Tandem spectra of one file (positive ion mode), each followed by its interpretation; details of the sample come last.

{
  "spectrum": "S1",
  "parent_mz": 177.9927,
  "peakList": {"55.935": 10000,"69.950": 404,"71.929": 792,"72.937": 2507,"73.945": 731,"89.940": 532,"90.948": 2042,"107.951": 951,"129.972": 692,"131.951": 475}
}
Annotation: Likely inorganic or metal-containing ion. Estimated probability 0.80. Observed at 1.1 min.

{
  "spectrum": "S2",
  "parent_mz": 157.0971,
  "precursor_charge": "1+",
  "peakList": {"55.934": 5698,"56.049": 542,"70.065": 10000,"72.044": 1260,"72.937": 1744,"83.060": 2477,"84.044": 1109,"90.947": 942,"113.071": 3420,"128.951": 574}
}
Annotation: Likely formula C7H12N2O2 ([M+H]+, ion C7H13N2O2+). Estimated probability 0.75. Observed at 1.1 min.
Assigned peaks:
- 56.049 C3H6N+ loss of C4H7NO2
- 70.065 C4H8N+ loss of C3H5NO2
- 72.044 C3H6NO+ loss of C4H7NO
- 83.060 C4H7N2+ loss of C3H6O2
- 84.044 C4H6NO+ loss of C3H7NO
- 113.071 C5H9N2O+ loss of C2H4O

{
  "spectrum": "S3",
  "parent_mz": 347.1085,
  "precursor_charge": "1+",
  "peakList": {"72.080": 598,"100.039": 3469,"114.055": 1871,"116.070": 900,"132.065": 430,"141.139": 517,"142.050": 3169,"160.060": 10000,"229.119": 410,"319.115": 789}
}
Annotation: Best ion formula, uncertain: C13H19N2O9+. Estimated probability 0.56. Observed at 1.1 min.
Assigned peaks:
- 72.080 C4H10N+
- 100.039 C4H6NO2+
- 114.055 C5H8NO2+
- 116.070 C5H10NO2+
- 132.065 C5H10NO3+
- 142.050 C6H8NO3+
- 160.060 C6H10NO4+ loss of C7H9NO5
- 229.119 C10H17N2O4+ loss of C3H2O5

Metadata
Organism: Amycolatopsis japonicum
Acquired on: Orbitrap ID-X
Study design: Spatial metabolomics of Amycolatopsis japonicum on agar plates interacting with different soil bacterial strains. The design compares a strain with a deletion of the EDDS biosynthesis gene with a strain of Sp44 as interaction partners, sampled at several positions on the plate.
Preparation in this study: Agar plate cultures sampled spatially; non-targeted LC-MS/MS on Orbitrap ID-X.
Setting: agar plate
Dataset: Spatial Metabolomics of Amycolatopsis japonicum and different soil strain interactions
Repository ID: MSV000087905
